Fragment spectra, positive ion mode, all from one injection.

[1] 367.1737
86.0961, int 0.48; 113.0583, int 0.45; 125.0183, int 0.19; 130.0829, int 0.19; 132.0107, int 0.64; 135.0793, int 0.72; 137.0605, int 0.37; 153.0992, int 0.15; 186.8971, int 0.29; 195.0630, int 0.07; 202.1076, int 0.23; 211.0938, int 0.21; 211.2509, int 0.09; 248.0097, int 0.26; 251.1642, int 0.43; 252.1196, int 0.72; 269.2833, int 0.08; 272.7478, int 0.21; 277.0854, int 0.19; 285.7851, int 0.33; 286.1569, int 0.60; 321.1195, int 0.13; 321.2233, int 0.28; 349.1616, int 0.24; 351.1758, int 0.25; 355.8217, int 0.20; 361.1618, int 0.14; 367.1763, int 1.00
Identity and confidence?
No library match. No formula scored well. Small ions: 137.0605 C8H9O2+, 86.0961 C5H12N+. Observed at 11.1 min.

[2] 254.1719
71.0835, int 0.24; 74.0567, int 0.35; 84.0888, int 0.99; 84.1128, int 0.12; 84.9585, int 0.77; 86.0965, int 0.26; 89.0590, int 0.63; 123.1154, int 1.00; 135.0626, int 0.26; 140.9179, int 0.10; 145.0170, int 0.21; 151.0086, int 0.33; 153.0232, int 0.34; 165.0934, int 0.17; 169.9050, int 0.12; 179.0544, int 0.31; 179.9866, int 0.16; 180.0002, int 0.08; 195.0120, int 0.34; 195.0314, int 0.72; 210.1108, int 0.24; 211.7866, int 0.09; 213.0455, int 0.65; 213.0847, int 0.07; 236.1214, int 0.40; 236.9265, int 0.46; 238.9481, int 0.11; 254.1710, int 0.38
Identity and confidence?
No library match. No formula scored well. Small ions: 89.0590 C4H9O2+, 86.0965 C5H12N+. Observed at 11.3 min.

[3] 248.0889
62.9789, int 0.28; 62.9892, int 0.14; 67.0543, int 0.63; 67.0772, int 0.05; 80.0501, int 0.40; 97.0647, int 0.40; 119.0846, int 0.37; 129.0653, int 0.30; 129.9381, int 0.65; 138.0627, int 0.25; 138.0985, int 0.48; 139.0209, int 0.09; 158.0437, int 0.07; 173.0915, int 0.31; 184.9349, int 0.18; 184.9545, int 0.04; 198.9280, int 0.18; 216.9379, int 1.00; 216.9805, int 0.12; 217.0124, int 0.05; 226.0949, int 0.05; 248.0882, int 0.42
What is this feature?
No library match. No formula scored well. Small ions: 173.0915 C7H13N2O3+, 129.0653 C5H9N2O2+, 97.0647 C6H9O+, 80.0501 C5H6N+, 67.0543 C5H7+. Observed at 11.4 min.

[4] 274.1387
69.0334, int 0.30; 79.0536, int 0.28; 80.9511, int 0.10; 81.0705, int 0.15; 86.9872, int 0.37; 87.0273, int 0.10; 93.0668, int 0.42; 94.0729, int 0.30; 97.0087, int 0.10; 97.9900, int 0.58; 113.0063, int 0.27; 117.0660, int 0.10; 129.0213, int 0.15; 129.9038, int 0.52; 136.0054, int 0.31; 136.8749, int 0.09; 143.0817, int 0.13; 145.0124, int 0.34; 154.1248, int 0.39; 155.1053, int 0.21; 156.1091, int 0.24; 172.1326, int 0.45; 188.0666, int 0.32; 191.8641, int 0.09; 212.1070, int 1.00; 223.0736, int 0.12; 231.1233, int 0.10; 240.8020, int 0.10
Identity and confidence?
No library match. No formula scored well. Small ions: 143.0817 C6H11N2O2+, 117.0660 C4H9N2O2+, 81.0705 C6H9+, 79.0536 C6H7+. Observed at 11.4 min.

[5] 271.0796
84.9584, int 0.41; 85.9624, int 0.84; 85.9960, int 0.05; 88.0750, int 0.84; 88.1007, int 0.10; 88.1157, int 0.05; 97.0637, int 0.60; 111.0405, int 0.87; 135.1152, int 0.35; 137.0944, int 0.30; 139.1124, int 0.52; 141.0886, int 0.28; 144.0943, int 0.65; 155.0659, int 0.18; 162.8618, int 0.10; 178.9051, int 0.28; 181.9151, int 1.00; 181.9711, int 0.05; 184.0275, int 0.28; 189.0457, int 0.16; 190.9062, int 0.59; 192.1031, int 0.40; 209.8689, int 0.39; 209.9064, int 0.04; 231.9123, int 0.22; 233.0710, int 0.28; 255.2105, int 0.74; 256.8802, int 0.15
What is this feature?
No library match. No formula scored well. Small ions: 88.0750 C4H10NO+. Observed at 11.6 min.

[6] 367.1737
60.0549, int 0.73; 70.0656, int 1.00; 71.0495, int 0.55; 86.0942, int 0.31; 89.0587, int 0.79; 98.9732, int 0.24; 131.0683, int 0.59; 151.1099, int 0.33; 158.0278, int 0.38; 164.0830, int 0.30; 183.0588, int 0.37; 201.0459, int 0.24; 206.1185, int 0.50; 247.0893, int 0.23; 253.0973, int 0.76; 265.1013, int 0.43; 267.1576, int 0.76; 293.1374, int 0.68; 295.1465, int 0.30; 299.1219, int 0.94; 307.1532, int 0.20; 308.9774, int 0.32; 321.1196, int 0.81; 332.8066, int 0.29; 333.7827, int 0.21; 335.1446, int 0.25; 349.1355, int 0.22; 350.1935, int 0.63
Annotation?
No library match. No formula scored well. Losses from the precursor: C2H4O2 to 307.1532. Small ions: 71.0495 C4H7O+, 70.0656 C4H8N+. Observed at 11.9 min.

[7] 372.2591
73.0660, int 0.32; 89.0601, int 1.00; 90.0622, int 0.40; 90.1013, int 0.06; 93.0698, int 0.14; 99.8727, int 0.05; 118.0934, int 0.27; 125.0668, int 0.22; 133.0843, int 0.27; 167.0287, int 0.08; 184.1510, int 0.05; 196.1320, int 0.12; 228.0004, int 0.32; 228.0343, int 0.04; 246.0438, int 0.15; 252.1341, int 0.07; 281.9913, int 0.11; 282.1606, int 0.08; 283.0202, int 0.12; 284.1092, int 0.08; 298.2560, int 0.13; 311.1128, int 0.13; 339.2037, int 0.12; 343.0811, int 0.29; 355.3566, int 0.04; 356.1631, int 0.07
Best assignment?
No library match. No formula scored well. Small ions: 93.0698 C7H9+, 89.0601 C4H9O2+. Observed at 12.0 min.

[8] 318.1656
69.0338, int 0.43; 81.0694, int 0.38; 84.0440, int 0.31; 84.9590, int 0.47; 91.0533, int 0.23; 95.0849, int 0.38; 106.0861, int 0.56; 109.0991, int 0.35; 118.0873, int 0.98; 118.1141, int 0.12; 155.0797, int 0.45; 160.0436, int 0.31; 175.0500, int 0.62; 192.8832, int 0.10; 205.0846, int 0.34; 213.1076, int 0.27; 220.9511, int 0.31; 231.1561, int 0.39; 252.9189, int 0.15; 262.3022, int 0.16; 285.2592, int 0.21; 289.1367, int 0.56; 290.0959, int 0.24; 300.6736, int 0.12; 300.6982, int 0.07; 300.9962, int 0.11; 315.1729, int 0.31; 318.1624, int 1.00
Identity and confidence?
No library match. No formula scored well. Small ions: 106.0861 C4H12NO2+, 95.0849 C7H11+, 84.0440 C4H6NO+, 81.0694 C6H9+, 69.0338 C4H5O+. Observed at 12.1 min.

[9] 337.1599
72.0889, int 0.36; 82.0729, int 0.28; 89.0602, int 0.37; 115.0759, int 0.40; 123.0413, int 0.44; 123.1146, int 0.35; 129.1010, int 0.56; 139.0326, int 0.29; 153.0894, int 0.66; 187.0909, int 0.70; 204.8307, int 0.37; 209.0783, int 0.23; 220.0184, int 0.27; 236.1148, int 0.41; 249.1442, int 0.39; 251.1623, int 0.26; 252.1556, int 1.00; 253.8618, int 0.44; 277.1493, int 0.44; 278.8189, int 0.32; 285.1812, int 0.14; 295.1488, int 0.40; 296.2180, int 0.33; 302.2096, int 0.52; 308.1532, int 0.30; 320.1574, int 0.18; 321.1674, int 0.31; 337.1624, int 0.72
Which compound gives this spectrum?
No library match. No formula scored well. Losses from the precursor: C2H2O to 295.1488. Small ions: 115.0759 C6H11O2+, 89.0602 C4H9O2+. Observed at 12.1 min.

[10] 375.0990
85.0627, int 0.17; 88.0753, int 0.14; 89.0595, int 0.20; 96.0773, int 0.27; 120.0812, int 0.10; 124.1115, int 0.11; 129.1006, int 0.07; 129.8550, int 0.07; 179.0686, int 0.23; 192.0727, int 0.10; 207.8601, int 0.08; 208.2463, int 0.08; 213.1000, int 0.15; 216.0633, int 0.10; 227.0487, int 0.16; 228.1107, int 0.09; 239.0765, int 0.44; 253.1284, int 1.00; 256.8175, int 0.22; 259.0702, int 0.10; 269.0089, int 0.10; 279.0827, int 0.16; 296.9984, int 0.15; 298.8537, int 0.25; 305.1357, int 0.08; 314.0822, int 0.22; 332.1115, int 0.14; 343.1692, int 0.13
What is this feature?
Ion formula probably C16H20N2NaO5S+. A better scan would help confirm this. Observed at 12.2 min.

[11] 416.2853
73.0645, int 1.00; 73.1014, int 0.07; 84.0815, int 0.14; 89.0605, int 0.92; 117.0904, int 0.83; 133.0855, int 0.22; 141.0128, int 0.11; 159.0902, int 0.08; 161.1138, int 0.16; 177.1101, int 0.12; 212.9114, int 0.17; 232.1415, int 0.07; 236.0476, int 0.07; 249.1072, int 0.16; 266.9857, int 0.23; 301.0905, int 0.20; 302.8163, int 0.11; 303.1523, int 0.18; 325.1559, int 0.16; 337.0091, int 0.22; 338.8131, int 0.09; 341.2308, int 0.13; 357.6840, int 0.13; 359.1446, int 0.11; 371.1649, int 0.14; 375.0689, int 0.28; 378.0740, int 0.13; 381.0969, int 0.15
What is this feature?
Likely formula C18H38O9 ([M+NH4]+, ion C18H42NO9+). Likely class: Organooxygen compounds. Observed at 12.3 min.
Annotated peaks: 73.0645 C4H9O+ | 73.1014 C5H13+ | 89.0605 C4H9O2+ | 117.0904 C6H13O2+ | 133.0855 C6H13O3+
Candidates for C18H38O9 [M+NH4]+, with the chance of each: 3,6,9,12,15,18,21,24-octaoxahexacosan-1-ol, CCOCCOCCOCCOCCOCCOCCOCCOCCO (0.40) | COCCOCCCOCCOCCOCCOCCOCCOCCO (0.03) | none of these (0.57)

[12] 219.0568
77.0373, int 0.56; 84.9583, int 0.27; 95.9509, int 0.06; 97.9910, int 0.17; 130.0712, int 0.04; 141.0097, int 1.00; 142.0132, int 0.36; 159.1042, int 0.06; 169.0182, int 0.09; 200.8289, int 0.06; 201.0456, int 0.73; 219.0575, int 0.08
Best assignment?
Tentatively Diphenylphosphinic acid, O=P(O)(c1ccccc1)c1ccccc1 or a related isomer (C12H11O2P, [M+H]+). Observed at 12.7 min.
Annotated peaks: 141.0097 C6H6O2P+ | 219.0575 C12H12O2P+ precursor
Candidates for C12H11O2P [M+H]+, with the chance of each: Diphenylphosphinic acid, O=P(O)(c1ccccc1)c1ccccc1 (0.43) | none of these (0.57)

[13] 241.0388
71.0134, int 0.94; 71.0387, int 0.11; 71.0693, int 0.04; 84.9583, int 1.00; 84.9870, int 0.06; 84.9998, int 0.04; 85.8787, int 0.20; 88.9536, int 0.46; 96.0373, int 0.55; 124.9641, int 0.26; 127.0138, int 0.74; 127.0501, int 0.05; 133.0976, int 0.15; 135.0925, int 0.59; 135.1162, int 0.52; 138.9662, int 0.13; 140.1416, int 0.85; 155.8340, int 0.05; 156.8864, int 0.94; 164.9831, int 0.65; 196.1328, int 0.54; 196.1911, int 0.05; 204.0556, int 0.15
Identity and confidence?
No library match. No formula scored well. Small ions: 71.0134 C3H3O2+. Observed at 12.7 min.

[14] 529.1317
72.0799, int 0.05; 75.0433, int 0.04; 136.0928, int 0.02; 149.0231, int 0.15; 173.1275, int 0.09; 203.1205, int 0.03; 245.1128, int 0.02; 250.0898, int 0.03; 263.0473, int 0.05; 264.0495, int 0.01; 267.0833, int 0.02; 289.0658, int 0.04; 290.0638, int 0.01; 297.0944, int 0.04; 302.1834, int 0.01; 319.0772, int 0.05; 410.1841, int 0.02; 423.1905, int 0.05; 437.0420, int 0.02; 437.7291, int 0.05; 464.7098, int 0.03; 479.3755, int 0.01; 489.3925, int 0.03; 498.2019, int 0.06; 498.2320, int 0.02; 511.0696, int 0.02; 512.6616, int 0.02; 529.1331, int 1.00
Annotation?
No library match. No formula scored well. Small ions: 75.0433 C3H7O2+, 72.0799 C4H10N+. Observed at 12.9 min.

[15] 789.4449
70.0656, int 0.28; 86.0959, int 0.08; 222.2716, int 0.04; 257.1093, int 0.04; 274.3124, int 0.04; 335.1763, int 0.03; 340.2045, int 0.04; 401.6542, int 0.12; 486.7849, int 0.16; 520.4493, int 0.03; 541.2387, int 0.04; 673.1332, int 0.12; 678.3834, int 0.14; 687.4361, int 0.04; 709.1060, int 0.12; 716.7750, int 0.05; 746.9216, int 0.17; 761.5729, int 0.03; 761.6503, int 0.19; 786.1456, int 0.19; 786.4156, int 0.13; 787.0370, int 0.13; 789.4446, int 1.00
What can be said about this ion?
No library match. No formula scored well. Small ions: 86.0959 C5H12N+, 70.0656 C4H8N+. Observed at 12.9 min.

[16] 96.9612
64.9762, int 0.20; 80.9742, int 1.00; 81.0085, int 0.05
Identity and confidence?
Likely inorganic or metal-containing ion. Observed at 13.5 min.

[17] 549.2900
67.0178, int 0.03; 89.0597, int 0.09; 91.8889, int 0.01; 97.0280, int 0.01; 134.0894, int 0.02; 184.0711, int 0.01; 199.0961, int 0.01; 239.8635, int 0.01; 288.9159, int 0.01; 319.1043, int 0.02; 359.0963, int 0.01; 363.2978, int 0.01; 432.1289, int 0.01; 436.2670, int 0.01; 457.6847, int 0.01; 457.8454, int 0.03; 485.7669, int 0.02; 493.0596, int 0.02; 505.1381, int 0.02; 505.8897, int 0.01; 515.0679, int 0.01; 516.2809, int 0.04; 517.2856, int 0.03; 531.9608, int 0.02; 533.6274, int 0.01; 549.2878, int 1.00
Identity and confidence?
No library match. No formula scored well. Small ions: 89.0597 C4H9O2+, 67.0178 C4H3O+. Observed at 14.1 min.

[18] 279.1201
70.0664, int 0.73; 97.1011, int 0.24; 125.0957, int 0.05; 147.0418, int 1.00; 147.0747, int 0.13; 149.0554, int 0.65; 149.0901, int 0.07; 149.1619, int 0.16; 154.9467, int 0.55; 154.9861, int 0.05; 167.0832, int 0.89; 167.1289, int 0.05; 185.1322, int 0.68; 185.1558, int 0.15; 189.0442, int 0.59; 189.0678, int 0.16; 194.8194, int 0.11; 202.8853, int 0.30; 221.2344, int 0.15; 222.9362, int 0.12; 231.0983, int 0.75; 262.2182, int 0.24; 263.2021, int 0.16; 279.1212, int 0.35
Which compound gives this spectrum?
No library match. No formula scored well. Small ions: 167.1289 C8H15N4+, 97.1011 C7H13+. Observed at 14.2 min.

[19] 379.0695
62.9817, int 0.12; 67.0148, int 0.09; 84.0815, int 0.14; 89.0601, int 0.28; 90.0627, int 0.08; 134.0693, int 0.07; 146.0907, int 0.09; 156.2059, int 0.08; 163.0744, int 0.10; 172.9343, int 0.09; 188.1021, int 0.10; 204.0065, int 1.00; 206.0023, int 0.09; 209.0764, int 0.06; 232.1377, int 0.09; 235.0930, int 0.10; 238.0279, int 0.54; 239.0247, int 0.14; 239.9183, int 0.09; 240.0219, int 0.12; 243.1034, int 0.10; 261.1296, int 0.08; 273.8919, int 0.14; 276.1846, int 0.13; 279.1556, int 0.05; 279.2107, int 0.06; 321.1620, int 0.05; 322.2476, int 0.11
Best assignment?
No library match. No formula scored well. Small ions: 89.0601 C4H9O2+, 84.0815 C5H10N+. Observed at 14.3 min.

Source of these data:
Source: Homo sapiens
Instrument: 6540 Q-TOF LC/MS
Preparation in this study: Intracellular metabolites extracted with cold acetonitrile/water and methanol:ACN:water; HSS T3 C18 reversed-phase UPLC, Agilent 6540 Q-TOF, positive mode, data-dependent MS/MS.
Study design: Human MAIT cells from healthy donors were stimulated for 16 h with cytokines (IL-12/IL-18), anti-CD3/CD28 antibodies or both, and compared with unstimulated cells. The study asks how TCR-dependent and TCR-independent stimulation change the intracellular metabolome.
Sample: material: MAIT cells (CD161+ TCR Va7.2+), intracellular extract; time: 16 h; treatment: IL-12/IL-18 plus anti-CD3/CD28
Title: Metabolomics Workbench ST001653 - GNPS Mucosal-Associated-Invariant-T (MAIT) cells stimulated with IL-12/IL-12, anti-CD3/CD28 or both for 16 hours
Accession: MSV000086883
